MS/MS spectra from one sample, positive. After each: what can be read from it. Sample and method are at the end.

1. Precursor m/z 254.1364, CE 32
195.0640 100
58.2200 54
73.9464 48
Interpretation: Tentative composition C11H21NNaO4+. A better scan would help confirm this. Some main peaks are unassigned, so the spectrum may be mixed. tR 3.9 min.

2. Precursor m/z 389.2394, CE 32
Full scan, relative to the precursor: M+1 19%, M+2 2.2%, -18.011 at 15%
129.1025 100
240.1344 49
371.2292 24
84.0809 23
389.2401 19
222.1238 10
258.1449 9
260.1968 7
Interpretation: Tentatively Glu-Lys-Leu, CC(C)CC(NC(=O)C(CCCCN)NC(=O)C(N)CCC(=O)O)C(=O)O or a related isomer (C17H32N4O6, [M+H]+). Likely class: Polypeptides. (p = 0.51). tR 3.9 min.
Assigned peaks: 84.0809 = C5H10N+; 129.1025 = C6H13N2O+; 240.1344 = C11H18N3O3+; 258.1449 = C11H20N3O4+; 260.1968 = C12H26N3O3+; 371.2292 = C17H31N4O5+ loss of H2O; 389.2401 = C17H33N4O6+ (precursor)
Chance of each structure for C17H32N4O6 [M+H]+: Glu-Lys-Leu, CC(C)CC(NC(=O)C(CCCCN)NC(=O)C(N)CCC(=O)O)C(=O)O 0.09; Glu-Lys-Ile, CCC(C)C(NC(=O)C(CCCCN)NC(=O)C(N)CCC(=O)O)C(=O)O 0.05; something else 0.86

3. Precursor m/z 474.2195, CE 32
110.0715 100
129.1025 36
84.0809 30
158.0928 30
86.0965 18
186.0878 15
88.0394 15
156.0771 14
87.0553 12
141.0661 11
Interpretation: Small ions: 158.0928 C6H12N3O2+, 156.0771 C6H10N3O2+, 141.0661 C6H9N2O2+, 129.1025 C6H13N2O+, 110.0715 C5H8N3+, 88.0394 C3H6NO2+, 87.0553 C3H7N2O+, 86.0965 C5H12N+, 84.0809 C5H10N+. Possible markers: 110.0715 (histidine immonium), 86.0965 (leucine or isoleucine immonium), 84.0809 (lysine or pipecolate immonium). Candidate ion formulas, none certain: C19H32N5O9+ 0.36. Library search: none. The spectrum may be mixed. tR 3.9 min.

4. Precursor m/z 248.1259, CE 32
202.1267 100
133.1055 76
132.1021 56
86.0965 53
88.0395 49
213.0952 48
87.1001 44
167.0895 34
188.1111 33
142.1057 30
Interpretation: Tentative composition C12H19NNaO3+. This ion alone may not settle the call. Some main peaks are unassigned, so the spectrum may be mixed. The spectrum may be mixed. tR 3.9 min.

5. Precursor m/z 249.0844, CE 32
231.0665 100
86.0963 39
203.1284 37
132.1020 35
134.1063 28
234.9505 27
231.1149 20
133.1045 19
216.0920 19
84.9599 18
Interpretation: Small ions: 86.0963 C5H12N+. Possible markers: 86.0963 (leucine or isoleucine immonium). No confident formula. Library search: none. The spectrum may be mixed. tR 4.0 min.

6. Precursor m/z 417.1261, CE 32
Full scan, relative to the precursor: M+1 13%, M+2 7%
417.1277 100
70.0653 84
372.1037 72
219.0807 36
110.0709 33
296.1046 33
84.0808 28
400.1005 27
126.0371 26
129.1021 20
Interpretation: Ion C16H25N4O5S2+, likely [M+H]+ of C16H24N4O5S2; structure open. (p = 0.78). tR 4.0 min.
Assigned peaks: 70.0653 = C4H8N+; 84.0808 = C5H10N+; 110.0709 = C5H8N3+; 126.0371 = C6H8NS+; 129.1021 = C6H13N2O+; 372.1037 = C15H22N3O4S2+ loss of CH3NO; 400.1005 = C16H22N3O5S2+ loss of NH3; 417.1277 = C16H25N4O5S2+ (precursor)
Chance of each structure for C16H24N4O5S2 [M+H]+: NC1CSSCC(C(=O)O)NC(=O)C2CCCN2C(=O)C2CCCN2C1=O (in silico) 0.12; something else 0.88

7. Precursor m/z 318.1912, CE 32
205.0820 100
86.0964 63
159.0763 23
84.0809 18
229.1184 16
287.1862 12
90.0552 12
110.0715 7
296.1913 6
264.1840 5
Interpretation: Composition C15H28NO6+; not identified further. A better scan would help confirm this. Some main peaks are unassigned, so the spectrum may be mixed. The spectrum may be mixed. tR 4.0 min.

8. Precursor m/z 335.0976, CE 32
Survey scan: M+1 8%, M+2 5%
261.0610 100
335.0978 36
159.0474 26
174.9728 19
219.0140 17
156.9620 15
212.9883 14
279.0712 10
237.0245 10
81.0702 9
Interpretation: Candidate ion formulas, none certain: C13H19O10+ 0.89. Under C13H19O10+: peaks explained: 279.0712 C10H15O9+, 261.0610 C10H13O8+, 237.0245 C7H9O9+, 219.0140 C7H7O8+, 212.9883 C4H5O10+, 174.9728 CH3O10+, 156.9620 CHO9+, 81.0702 C6H9+. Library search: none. tR 4.0 min.

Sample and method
MS platform: Thermo Q Exactive HF-X Orbitrap
Study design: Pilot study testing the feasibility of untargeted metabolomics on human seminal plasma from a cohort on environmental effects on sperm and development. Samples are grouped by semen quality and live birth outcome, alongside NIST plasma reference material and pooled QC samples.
Run type: pooled QC
Sample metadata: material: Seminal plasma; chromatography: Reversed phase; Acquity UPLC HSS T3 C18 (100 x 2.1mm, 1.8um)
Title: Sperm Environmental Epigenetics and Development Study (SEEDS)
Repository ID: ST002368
